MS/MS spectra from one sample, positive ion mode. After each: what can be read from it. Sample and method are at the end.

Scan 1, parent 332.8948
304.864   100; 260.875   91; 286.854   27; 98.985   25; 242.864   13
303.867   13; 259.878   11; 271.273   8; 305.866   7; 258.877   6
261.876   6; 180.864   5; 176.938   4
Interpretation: Likely inorganic or metal-containing ion. Elutes at 3028 s.

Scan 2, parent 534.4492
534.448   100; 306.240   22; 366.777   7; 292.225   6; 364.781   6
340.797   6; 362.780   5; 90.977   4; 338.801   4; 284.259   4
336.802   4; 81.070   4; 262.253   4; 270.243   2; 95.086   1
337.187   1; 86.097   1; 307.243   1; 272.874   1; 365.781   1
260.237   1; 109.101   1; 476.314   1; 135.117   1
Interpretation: Small ions: 95.086 C7H11+, 86.097 C5H12N+, 81.070 C6H9+. Elutes at 3051 s.

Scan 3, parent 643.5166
500.482   100 = C34H62NO+; 262.253   54 = C18H32N+; 518.493   27; 280.263   21; 501.486   15
95.086   10 = C7H11+; 81.071   8 = C6H9+; 59.050   7 = C3H7O+; 263.256   6; 109.101   5 = C8H13+
133.101   5 = C10H13+; 69.071   5 = C5H9+; 67.055   5 = C5H7+; 83.086   4 = C6H11+; 126.031   4 = C2H9NO3P+
519.498   4
Interpretation: [M+H]+ of C36H71N2O5P; a weak lead is CCCCCCCCCC=CCCC=CC(O)C(COP(=O)(O)CCN)NC(=O)CCCCCCCCCCCCCCC or something close to it. Class: Sphingolipids. Elutes at 3032 s.
Structure candidates for C36H71N2O5P [M+H]+, most likely first: CCCCCCCCCC=CCCC=CC(O)C(COP(=O)(O)CCN)NC(=O)CCCCCCCCCCCCCCC: 0.38 | none of these: 0.62

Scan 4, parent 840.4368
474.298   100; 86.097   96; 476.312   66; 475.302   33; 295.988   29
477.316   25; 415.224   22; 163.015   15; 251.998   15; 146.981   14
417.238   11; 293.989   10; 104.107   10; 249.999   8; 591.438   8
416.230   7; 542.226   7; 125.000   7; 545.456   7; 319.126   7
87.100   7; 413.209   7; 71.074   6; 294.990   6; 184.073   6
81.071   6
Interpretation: Small ions: 104.107 C5H14NO+, 86.097 C5H12N+, 81.071 C6H9+. Elutes at 3027 s.

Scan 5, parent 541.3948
59.050   100 = C3H7O+; 101.060   25 = C5H9O2+; 117.091   19 = C6H13O2+; 90.977   12; 89.060   11 = C4H9O2+
57.034   10 = C3H5O+; 86.097   9; 133.086   6 = C6H13O3+
Interpretation: Likely PPG (9), CC(O)COC(C)COC(C)COC(C)COC(C)COC(C)COC(C)COC(C)COC(C)CO (C27H56O10, [M+H]+). Class: Organooxygen compounds. Elutes at 3025 s.
Structure candidates for C27H56O10 [M+H]+, most likely first: PPG (9), CC(O)COC(C)COC(C)COC(C)COC(C)COC(C)COC(C)COC(C)COC(C)CO: 0.71 | none of these: 0.29

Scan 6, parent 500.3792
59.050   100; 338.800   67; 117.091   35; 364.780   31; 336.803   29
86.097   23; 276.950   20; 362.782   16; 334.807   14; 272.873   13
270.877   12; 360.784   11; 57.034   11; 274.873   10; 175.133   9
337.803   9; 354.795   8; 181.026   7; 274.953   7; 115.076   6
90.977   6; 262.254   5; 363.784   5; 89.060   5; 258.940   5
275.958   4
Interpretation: Composition C24H54NO9+; not identified further. Some main peaks are unassigned, so the spectrum may be mixed. Elutes at 3058 s.

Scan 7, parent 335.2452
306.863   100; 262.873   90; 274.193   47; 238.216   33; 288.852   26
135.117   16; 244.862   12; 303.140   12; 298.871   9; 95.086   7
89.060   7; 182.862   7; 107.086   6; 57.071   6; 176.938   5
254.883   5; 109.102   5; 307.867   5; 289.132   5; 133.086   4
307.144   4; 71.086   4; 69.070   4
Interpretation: Small ions: 135.117 C10H15+, 107.086 C8H11+, 95.086 C7H11+, 89.060 C4H9O2+. Elutes at 3042 s.

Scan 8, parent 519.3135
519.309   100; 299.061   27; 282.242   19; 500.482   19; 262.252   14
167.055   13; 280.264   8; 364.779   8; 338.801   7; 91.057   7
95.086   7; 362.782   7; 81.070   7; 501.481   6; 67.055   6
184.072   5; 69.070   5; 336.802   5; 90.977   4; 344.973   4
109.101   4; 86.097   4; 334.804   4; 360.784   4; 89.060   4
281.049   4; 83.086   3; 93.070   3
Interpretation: Small ions: 109.101 C8H13+, 95.086 C7H11+, 93.070 C7H9+, 89.060 C4H9O2+, 86.097 C5H12N+, 83.086 C6H11+, 81.070 C6H9+, 69.070 C5H9+, 67.055 C5H7+. Elutes at 3028 s.

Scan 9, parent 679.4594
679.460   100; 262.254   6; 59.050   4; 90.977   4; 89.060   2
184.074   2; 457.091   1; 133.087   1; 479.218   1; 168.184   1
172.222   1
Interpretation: Composition C33H68NaO12+; not identified further. Another ion of the same compound would help confirm this. Elutes at 3028 s.

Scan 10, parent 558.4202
59.050   100 = C3H7O+; 117.091   35 = C6H13O2+; 57.034   9 = C3H5O+; 86.097   8; 175.133   4 = C9H19O3+
115.075   4 = C6H11O2+; 362.782   4
Interpretation: [M+NH4]+ of C27H56O10; best candidate, uncertain: PPG (9), CC(O)COC(C)COC(C)COC(C)COC(C)COC(C)COC(C)COC(C)COC(C)CO. Class: Organooxygen compounds. Elutes at 3053 s.
Structure candidates for C27H56O10 [M+NH4]+, most likely first: PPG (9), CC(O)COC(C)COC(C)COC(C)COC(C)COC(C)COC(C)COC(C)COC(C)CO: 0.57 | none of these: 0.43

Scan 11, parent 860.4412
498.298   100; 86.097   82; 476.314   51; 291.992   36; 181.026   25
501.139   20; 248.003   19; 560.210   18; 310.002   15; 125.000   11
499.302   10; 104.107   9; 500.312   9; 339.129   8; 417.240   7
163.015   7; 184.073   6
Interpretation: Small ions: 104.107 C5H14NO+, 86.097 C5H12N+. Elutes at 3035 s.

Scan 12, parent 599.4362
59.050   100 = C3H7O+; 101.060   28 = C5H9O2+; 117.091   25 = C6H13O2+; 90.977   11; 57.034   9 = C3H5O+
89.060   5 = C4H9O2+; 86.097   4
Interpretation: [M+H]+ of C30H62O11; a weak lead is CC(O)COC(C)COC(C)COC(C)COC(C)COCC(C)OCC(C)OCC(C)OCC(C)OCC(C)O or something close to it. Class: Organooxygen compounds. Elutes at 3047 s.
Structure candidates for C30H62O11 [M+H]+, most likely first: PPG (10), CC(O)COC(C)COC(C)COC(C)COC(C)COC(C)COC(C)COC(C)COC(C)COC(C)CO: 0.30 | CC(O)COC(C)COC(C)COC(C)COC(C)COCC(C)OCC(C)OCC(C)OCC(C)OCC(C)O: 0.13 | none of these: 0.57

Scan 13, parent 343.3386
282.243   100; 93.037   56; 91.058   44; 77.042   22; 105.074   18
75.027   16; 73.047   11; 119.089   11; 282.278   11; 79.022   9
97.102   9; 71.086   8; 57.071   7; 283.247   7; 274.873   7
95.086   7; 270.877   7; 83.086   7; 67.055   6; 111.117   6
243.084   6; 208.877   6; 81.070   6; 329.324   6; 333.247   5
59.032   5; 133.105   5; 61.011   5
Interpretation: Small ions: 111.117 C8H15+, 97.102 C7H13+, 95.086 C7H11+, 83.086 C6H11+, 81.070 C6H9+, 71.086 C5H11+. Elutes at 3028 s.

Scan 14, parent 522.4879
262.253   100 = C18H32N+; 280.263   14; 338.801   13; 364.780   12; 250.253   11 = C17H32N+
263.255   8; 86.097   6 = C5H12N+; 368.775   6; 90.977   5; 362.782   5
336.802   5; 342.795   4; 340.800   4
Interpretation: Tentatively the lipid Cer 33:2;O2 (C33H63NO3, [M+H]+). Elutes at 3053 s.

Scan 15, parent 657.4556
516.438   100 = C31H59NNaO3+; 59.050   72 = C3H7O+; 164.008   45 = C2H8NNaO4P+; 120.966   31; 268.264   16 = C17H34NO+
101.060   13 = C5H9O2+; 517.441   12; 514.498   11; 117.091   6 = C6H13O2+; 262.252   6
89.060   5; 87.044   4 = C4H7O2+
Interpretation: Tentatively the lipid PE-Cer 31:1;O3 (C33H67N2O7P, [M+Na]+). Another ion of the same compound would help confirm this. Elutes at 3058 s.

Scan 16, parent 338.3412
321.118   100; 95.086   97 = C7H11+; 300.869   96; 109.101   89 = C8H13+; 135.117   82 = C10H15+
57.071   80 = C4H9+; 81.070   75 = C6H9+; 60.082   73; 270.875   73; 83.086   68 = C6H11+
67.055   62 = C5H7+; 256.879   61; 69.071   59 = C5H9+; 93.070   59 = C7H9+; 173.132   56
121.101   54 = C9H13+; 147.117   52 = C11H15+; 59.050   48 = C3H7O+; 97.101   47 = C7H13+; 101.060   46
107.086   42 = C8H11+; 119.086   41 = C9H11+; 105.070   41 = C8H9+; 133.101   40 = C10H13+; 71.086   40 = C5H11+
338.343   36 = C22H44NO+ precursor; 298.857   35; 91.055   34 = C7H7+
Interpretation: Ion formula probably C22H44NO+. Elutes at 3030 s.

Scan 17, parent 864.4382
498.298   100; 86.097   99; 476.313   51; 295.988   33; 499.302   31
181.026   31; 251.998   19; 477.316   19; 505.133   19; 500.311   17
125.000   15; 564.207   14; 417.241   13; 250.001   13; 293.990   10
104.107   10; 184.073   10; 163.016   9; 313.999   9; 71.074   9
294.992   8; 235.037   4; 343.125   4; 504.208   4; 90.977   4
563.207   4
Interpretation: Small ions: 104.107 C5H14NO+, 86.097 C5H12N+. Elutes at 3025 s.

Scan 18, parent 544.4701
544.470   100 = C33H63NNaO3+ precursor; 95.086   7 = C7H11+; 81.070   6 = C6H9+; 67.055   3 = C5H7+; 90.977   3
262.214   3 = C15H29NNaO+; 135.117   3 = C10H15+; 69.070   3 = C5H9+; 109.102   3 = C8H13+; 59.050   2 = C3H7O+
83.086   2 = C6H11+; 86.097   2 = C5H12N+; 362.781   2; 336.805   1; 55.055   1 = C4H7+
93.070   1 = C7H9+; 121.101   1 = C9H13+; 107.086   1 = C8H11+; 101.060   1 = C5H9O2+; 364.780   1
123.117   1 = C9H15+; 184.073   1; 97.101   1 = C7H13+; 57.071   1 = C4H9+; 71.086   1 = C5H11+
323.272   1; 399.063   1; 79.055   1 = C6H7+
Interpretation: Tentatively the lipid Cer 33:2;O2 (C33H63NO3, [M+Na]+). Elutes at 3061 s.

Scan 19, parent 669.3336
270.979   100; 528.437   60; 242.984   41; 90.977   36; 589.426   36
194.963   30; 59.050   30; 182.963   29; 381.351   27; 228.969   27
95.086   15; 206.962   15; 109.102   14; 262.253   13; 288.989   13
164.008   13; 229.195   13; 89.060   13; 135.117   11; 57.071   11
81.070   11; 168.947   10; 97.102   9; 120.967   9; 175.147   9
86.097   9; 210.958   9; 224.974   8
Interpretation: Small ions: 135.117 C10H15+, 109.102 C8H13+, 97.102 C7H13+, 95.086 C7H11+, 89.060 C4H9O2+, 81.070 C6H9+, 59.050 C3H7O+. Elutes at 3053 s.

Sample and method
Species: Bathymodiolus brooksi
Acquired on: Q Exactive
Preparation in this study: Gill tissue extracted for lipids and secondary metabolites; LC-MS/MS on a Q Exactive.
This injection: material: gill tissue
Title: Bathymodiolus comp
